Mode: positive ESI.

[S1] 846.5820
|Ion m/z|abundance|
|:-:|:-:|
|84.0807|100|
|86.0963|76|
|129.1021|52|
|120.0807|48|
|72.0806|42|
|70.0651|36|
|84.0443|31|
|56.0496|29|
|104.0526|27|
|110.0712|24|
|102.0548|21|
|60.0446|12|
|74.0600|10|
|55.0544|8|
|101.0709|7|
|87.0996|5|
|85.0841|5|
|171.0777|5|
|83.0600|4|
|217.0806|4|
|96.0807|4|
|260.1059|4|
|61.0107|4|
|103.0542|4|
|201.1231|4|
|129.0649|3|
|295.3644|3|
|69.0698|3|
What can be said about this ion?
Small ions: 129.1021 C6H13N2O+, 120.0807 C8H10N+, 110.0712 C5H8N3+, 102.0548 C4H8NO2+, 101.0709 C4H9N2O+, 86.0963 C5H12N+, 84.0807 C5H10N+, 84.0443 C4H6NO+, 74.0600 C3H8NO+, 72.0806 C4H10N+, 70.0651 C4H8N+, 60.0446 C2H6NO+, 56.0496 C3H6N+, 55.0544 C4H7+. Retention time: 284 s.

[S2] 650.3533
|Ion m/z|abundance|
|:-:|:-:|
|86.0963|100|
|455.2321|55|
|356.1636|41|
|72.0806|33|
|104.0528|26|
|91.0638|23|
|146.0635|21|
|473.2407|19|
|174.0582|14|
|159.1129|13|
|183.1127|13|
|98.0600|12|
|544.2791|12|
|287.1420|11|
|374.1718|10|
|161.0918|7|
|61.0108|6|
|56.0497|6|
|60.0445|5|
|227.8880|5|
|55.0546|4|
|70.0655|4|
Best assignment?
Ion C27H52N7O9S+, likely [M+NH4]+ of C27H48N6O9S; structure open. Retention time: 285 s.
Annotated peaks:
  55.0546 C4H7+
  56.0497 C3H6N+
  60.0445 C2H6NO+
  61.0108 C2H5S+
  72.0806 C4H10N+
  86.0963 C5H12N+
  98.0600 C5H8NO+
  104.0528 C4H10NS+
  146.0635 C6H12NOS+
  159.1129 C7H15N2O2+
  161.0918 C6H13N2O3+
  174.0582 C7H12NO2S+
  183.1127 C9H15N2O2+
  544.2791 C24H42N5O7S+
Chance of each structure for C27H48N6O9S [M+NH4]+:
  CSCCC(NC(C)=O)C(=O)NC(CC(C)C)C(=O)NC(CO)C(=O)NC(C(=O)NC(C)C(=O)NC(C)C(=O)O)C(C)C (in silico) 14%
  something else 86%

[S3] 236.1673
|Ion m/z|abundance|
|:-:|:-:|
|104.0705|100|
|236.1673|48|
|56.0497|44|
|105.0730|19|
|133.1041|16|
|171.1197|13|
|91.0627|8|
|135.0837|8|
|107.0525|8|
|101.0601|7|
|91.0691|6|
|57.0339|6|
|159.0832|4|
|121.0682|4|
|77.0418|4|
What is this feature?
Candidate ion formulas, none certain: C11H26NO2S+ 0.72. If right, neutral C11H25NO2S, [M+H]+. If C11H26NO2S+: assigned ions: 171.1197 C10H19S+, 159.0832 C8H15OS+, 135.0837 C6H15OS+, 133.1041 C7H17S+, 107.0525 C4H11OS+, 104.0705 C4H10NO2+, 101.0601 C5H9O2+, 57.0339 C3H5O+, 56.0497 C3H6N+. Retention time: 285 s.

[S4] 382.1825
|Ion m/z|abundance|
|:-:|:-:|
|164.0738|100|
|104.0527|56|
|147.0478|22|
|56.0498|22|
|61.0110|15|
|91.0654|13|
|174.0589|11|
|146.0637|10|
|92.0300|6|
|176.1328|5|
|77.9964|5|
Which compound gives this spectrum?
Small ions: 56.0498 C3H6N+. Candidate ion formulas, none certain: C23H28NO2S+ 0.21. Retention time: 286 s.

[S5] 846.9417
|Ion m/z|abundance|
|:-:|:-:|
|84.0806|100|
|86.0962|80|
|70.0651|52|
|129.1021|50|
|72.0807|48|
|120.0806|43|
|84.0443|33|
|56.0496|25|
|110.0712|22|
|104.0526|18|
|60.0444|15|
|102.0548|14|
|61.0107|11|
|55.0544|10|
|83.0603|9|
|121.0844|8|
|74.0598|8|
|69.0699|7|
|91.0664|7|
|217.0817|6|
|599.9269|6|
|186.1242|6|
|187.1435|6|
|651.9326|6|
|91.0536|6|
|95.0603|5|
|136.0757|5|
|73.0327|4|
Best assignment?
Small ions: 129.1021 C6H13N2O+, 120.0806 C8H10N+, 110.0712 C5H8N3+, 102.0548 C4H8NO2+, 95.0603 C5H7N2+, 91.0536 C7H7+, 86.0962 C5H12N+, 84.0806 C5H10N+, 84.0443 C4H6NO+, 83.0603 C4H7N2+, 74.0598 C3H8NO+, 72.0807 C4H10N+, 70.0651 C4H8N+, 69.0699 C5H9+, 60.0444 C2H6NO+, 56.0496 C3H6N+, 55.0544 C4H7+. Retention time: 286 s.

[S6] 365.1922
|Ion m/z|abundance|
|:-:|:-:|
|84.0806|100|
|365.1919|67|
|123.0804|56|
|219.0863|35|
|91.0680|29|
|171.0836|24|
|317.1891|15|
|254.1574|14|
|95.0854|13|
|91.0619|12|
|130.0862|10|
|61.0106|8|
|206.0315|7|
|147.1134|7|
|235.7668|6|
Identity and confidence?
Ion C16H33N2O3S2+, likely [M+H]+ of C16H32N2O3S2; structure open. Likely class: Carboxylic acids and derivatives. Retention time: 288 s.
Annotated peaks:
  61.0106 C2H5S+
  84.0806 C5H10N+
  95.0854 C7H11+
  123.0804 C8H11O+
  130.0862 C6H12NO2+
  147.1134 C6H15N2O2+
  171.0836 C9H15OS+
  219.0863 C10H19OS2+
  254.1574 C14H24NOS+
  317.1891 C15H29N2O3S+
  365.1919 precursor
Chance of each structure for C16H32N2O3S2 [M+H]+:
  CSCCC(CCCCC(=O)NCCCCC(N)C(=O)O)SC (in silico) 18%
  something else 82%

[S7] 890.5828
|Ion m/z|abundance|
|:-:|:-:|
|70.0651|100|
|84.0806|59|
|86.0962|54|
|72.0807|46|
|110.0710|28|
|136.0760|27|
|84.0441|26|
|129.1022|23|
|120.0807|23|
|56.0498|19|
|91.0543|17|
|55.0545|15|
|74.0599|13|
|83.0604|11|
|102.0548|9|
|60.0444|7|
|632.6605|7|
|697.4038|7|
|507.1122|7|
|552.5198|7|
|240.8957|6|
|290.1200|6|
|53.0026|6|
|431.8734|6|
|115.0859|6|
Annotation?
Small ions: 136.0760 C8H10NO+, 129.1022 C6H13N2O+, 120.0807 C8H10N+, 115.0859 C5H11N2O+, 110.0710 C5H8N3+, 102.0548 C4H8NO2+, 91.0543 C7H7+, 86.0962 C5H12N+, 84.0806 C5H10N+, 84.0441 C4H6NO+, 83.0604 C4H7N2+, 74.0599 C3H8NO+, 72.0807 C4H10N+, 70.0651 C4H8N+, 60.0444 C2H6NO+, 56.0498 C3H6N+, 55.0545 C4H7+. Retention time: 288 s.

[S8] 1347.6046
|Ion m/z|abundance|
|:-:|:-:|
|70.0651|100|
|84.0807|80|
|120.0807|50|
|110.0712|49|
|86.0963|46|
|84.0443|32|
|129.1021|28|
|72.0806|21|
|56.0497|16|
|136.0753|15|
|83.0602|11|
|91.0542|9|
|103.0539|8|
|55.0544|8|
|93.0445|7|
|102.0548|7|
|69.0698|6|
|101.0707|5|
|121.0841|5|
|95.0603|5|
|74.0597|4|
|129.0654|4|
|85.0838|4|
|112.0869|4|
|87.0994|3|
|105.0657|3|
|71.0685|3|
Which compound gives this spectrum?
Small ions: 136.0753 C8H10NO+, 129.1021 C6H13N2O+, 120.0807 C8H10N+, 110.0712 C5H8N3+, 103.0539 C8H7+, 102.0548 C4H8NO2+, 101.0707 C4H9N2O+, 93.0445 C5H5N2+, 91.0542 C7H7+, 86.0963 C5H12N+, 84.0807 C5H10N+, 84.0443 C4H6NO+, 83.0602 C4H7N2+, 72.0806 C4H10N+, 70.0651 C4H8N+, 69.0698 C5H9+, 56.0497 C3H6N+, 55.0544 C4H7+. Retention time: 289 s.

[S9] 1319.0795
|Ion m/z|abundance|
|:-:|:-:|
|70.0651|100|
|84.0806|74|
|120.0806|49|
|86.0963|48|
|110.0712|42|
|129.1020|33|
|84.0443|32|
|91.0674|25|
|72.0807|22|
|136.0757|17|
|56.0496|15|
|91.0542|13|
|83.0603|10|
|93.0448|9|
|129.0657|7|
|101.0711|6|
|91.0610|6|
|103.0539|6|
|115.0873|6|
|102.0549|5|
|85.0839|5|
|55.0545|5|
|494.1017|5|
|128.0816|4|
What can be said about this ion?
Small ions: 136.0757 C8H10NO+, 129.1020 C6H13N2O+, 129.0657 C5H9N2O2+, 120.0806 C8H10N+, 110.0712 C5H8N3+, 103.0539 C8H7+, 102.0549 C4H8NO2+, 101.0711 C4H9N2O+, 93.0448 C5H5N2+, 91.0542 C7H7+, 86.0963 C5H12N+, 84.0806 C5H10N+, 84.0443 C4H6NO+, 83.0603 C4H7N2+, 72.0807 C4H10N+, 70.0651 C4H8N+, 56.0496 C3H6N+, 55.0545 C4H7+. Retention time: 289 s.

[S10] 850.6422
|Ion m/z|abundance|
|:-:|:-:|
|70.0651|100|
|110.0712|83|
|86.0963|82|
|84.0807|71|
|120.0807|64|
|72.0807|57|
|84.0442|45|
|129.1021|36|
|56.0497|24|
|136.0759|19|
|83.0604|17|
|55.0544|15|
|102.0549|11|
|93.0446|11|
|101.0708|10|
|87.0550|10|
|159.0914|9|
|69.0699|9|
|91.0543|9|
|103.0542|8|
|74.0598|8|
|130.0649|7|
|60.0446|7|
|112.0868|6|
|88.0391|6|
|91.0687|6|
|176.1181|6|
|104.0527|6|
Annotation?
Small ions: 159.0914 C10H11N2+, 136.0759 C8H10NO+, 130.0649 C9H8N+, 129.1021 C6H13N2O+, 120.0807 C8H10N+, 112.0868 C5H10N3+, 110.0712 C5H8N3+, 103.0542 C8H7+, 102.0549 C4H8NO2+, 101.0708 C4H9N2O+, 93.0446 C5H5N2+, 91.0543 C7H7+, 88.0391 C3H6NO2+, 87.0550 C3H7N2O+, 86.0963 C5H12N+, 84.0807 C5H10N+, 84.0442 C4H6NO+, 83.0604 C4H7N2+, 74.0598 C3H8NO+, 72.0807 C4H10N+, 70.0651 C4H8N+, 69.0699 C5H9+, 60.0446 C2H6NO+, 56.0497 C3H6N+, 55.0544 C4H7+. Retention time: 290 s.

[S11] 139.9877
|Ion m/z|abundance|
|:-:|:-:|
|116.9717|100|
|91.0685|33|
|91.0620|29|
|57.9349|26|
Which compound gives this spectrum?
Likely inorganic or metal-containing ion. This scan alone may not settle the call. Retention time: 290 s.

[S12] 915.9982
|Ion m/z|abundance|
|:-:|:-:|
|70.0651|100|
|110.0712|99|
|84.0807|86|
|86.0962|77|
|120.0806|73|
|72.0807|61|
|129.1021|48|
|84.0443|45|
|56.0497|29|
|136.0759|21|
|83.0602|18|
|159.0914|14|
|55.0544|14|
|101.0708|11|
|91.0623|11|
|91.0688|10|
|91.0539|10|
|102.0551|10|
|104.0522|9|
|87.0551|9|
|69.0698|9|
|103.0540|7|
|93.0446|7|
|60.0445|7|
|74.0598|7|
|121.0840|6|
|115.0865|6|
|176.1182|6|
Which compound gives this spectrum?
Small ions: 159.0914 C10H11N2+, 136.0759 C8H10NO+, 129.1021 C6H13N2O+, 120.0806 C8H10N+, 115.0865 C5H11N2O+, 110.0712 C5H8N3+, 103.0540 C8H7+, 102.0551 C4H8NO2+, 101.0708 C4H9N2O+, 93.0446 C5H5N2+, 91.0539 C7H7+, 87.0551 C3H7N2O+, 86.0962 C5H12N+, 84.0807 C5H10N+, 84.0443 C4H6NO+, 83.0602 C4H7N2+, 74.0598 C3H8NO+, 72.0807 C4H10N+, 70.0651 C4H8N+, 69.0698 C5H9+, 60.0445 C2H6NO+, 56.0497 C3H6N+, 55.0544 C4H7+. Retention time: 290 s.

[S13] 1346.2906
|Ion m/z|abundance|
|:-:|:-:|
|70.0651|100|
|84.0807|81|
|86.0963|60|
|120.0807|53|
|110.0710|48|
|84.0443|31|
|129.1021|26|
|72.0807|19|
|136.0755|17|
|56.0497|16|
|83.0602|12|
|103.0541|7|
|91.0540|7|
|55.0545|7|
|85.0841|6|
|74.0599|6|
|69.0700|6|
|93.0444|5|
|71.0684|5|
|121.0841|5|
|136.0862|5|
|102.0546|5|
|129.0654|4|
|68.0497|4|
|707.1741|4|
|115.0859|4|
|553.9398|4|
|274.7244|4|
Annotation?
Small ions: 136.0755 C8H10NO+, 129.1021 C6H13N2O+, 120.0807 C8H10N+, 110.0710 C5H8N3+, 103.0541 C8H7+, 93.0444 C5H5N2+, 91.0540 C7H7+, 86.0963 C5H12N+, 84.0807 C5H10N+, 84.0443 C4H6NO+, 83.0602 C4H7N2+, 74.0599 C3H8NO+, 72.0807 C4H10N+, 70.0651 C4H8N+, 69.0700 C5H9+, 56.0497 C3H6N+, 55.0545 C4H7+. Retention time: 290 s.

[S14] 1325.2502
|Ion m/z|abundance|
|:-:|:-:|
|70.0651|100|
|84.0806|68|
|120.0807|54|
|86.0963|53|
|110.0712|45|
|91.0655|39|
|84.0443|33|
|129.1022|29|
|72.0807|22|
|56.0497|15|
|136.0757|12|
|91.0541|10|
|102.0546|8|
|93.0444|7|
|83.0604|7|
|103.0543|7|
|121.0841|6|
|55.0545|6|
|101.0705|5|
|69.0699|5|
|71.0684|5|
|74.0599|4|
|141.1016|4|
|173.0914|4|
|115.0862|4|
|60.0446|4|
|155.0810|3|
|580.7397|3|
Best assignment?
Small ions: 136.0757 C8H10NO+, 129.1022 C6H13N2O+, 120.0807 C8H10N+, 110.0712 C5H8N3+, 103.0543 C8H7+, 102.0546 C4H8NO2+, 93.0444 C5H5N2+, 91.0541 C7H7+, 86.0963 C5H12N+, 84.0806 C5H10N+, 84.0443 C4H6NO+, 83.0604 C4H7N2+, 72.0807 C4H10N+, 70.0651 C4H8N+, 56.0497 C3H6N+, 55.0545 C4H7+. Retention time: 291 s.

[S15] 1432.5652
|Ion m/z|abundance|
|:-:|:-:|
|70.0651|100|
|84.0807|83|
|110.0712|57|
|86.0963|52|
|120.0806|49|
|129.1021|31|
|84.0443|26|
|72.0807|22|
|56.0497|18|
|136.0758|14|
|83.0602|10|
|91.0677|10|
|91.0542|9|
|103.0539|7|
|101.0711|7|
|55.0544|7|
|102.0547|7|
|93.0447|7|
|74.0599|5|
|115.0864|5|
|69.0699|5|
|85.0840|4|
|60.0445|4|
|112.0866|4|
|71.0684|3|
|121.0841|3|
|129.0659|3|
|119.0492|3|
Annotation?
Small ions: 136.0758 C8H10NO+, 129.1021 C6H13N2O+, 120.0806 C8H10N+, 110.0712 C5H8N3+, 103.0539 C8H7+, 102.0547 C4H8NO2+, 101.0711 C4H9N2O+, 93.0447 C5H5N2+, 91.0542 C7H7+, 86.0963 C5H12N+, 84.0807 C5H10N+, 84.0443 C4H6NO+, 83.0602 C4H7N2+, 74.0599 C3H8NO+, 72.0807 C4H10N+, 70.0651 C4H8N+, 56.0497 C3H6N+, 55.0544 C4H7+. Retention time: 291 s.

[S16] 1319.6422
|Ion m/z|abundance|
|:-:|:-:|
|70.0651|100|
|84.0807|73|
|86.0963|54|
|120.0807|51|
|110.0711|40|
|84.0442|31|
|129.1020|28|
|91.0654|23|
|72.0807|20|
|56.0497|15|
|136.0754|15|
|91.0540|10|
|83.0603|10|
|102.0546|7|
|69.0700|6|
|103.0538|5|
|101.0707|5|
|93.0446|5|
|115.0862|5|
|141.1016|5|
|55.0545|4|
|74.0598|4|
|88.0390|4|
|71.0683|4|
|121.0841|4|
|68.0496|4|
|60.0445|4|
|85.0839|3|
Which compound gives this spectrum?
Small ions: 136.0754 C8H10NO+, 129.1020 C6H13N2O+, 120.0807 C8H10N+, 110.0711 C5H8N3+, 103.0538 C8H7+, 102.0546 C4H8NO2+, 101.0707 C4H9N2O+, 93.0446 C5H5N2+, 91.0540 C7H7+, 86.0963 C5H12N+, 84.0807 C5H10N+, 84.0442 C4H6NO+, 83.0603 C4H7N2+, 72.0807 C4H10N+, 70.0651 C4H8N+, 69.0700 C5H9+, 56.0497 C3H6N+. Retention time: 291 s.

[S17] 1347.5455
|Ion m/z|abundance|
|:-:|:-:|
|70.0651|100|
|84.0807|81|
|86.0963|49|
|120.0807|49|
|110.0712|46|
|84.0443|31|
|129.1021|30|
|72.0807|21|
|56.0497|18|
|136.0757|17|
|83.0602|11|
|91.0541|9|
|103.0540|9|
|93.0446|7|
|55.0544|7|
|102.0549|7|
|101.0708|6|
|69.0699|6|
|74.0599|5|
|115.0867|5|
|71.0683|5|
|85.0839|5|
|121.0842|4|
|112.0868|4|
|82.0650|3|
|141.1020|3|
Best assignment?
Small ions: 136.0757 C8H10NO+, 129.1021 C6H13N2O+, 120.0807 C8H10N+, 110.0712 C5H8N3+, 103.0540 C8H7+, 102.0549 C4H8NO2+, 101.0708 C4H9N2O+, 93.0446 C5H5N2+, 91.0541 C7H7+, 86.0963 C5H12N+, 84.0807 C5H10N+, 84.0443 C4H6NO+, 83.0602 C4H7N2+, 74.0599 C3H8NO+, 72.0807 C4H10N+, 70.0651 C4H8N+, 69.0699 C5H9+, 56.0497 C3H6N+, 55.0544 C4H7+. Retention time: 291 s.

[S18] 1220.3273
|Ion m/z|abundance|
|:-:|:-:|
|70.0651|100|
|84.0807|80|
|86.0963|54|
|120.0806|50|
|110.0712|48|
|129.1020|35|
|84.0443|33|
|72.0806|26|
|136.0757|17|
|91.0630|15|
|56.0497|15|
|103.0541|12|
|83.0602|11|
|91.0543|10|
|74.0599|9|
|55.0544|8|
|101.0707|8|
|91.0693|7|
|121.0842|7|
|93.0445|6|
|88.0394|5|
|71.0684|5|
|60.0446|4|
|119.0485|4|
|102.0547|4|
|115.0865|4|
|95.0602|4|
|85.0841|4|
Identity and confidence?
Small ions: 136.0757 C8H10NO+, 129.1020 C6H13N2O+, 120.0806 C8H10N+, 110.0712 C5H8N3+, 103.0541 C8H7+, 101.0707 C4H9N2O+, 93.0445 C5H5N2+, 91.0543 C7H7+, 86.0963 C5H12N+, 84.0807 C5H10N+, 84.0443 C4H6NO+, 83.0602 C4H7N2+, 74.0599 C3H8NO+, 72.0806 C4H10N+, 70.0651 C4H8N+, 56.0497 C3H6N+, 55.0544 C4H7+. Retention time: 291 s.

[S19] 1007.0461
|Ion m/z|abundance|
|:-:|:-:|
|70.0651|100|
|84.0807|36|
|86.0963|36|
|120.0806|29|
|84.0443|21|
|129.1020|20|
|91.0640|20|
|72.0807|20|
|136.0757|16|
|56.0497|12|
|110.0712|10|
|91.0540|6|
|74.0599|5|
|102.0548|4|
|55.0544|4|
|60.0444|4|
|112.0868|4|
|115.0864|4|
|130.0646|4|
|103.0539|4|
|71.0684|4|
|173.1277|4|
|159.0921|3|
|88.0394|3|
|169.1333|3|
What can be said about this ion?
Small ions: 136.0757 C8H10NO+, 129.1020 C6H13N2O+, 120.0806 C8H10N+, 110.0712 C5H8N3+, 91.0540 C7H7+, 86.0963 C5H12N+, 84.0807 C5H10N+, 84.0443 C4H6NO+, 72.0807 C4H10N+, 70.0651 C4H8N+, 56.0497 C3H6N+. Retention time: 292 s.

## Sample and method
Species: Mus musculus
MS platform: Q Exactive
Study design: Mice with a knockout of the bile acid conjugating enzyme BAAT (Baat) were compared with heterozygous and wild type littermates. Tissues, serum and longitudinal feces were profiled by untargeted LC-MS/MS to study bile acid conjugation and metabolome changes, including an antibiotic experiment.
Material: kidney
Extract: 70% methanol
Genotype: wild type
Data set: BAAT knockout mouse metabolome
Accession: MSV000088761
